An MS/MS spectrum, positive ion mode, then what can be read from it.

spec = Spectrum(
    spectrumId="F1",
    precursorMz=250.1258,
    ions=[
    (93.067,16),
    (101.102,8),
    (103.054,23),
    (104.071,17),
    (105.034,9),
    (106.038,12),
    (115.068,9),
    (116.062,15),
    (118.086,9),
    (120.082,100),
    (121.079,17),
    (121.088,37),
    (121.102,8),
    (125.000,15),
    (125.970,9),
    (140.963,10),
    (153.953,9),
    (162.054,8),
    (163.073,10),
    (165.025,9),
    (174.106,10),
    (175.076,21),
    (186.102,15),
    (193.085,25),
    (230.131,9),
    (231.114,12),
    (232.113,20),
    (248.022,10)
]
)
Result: Mass differences fit H2O to 232.113. Small ions: 121.102 C9H13+, 118.086 C5H12NO2+. Tentative formulas, best first: C9H20N3O3S+ (72% of fragment height). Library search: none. tR 6.4 min.
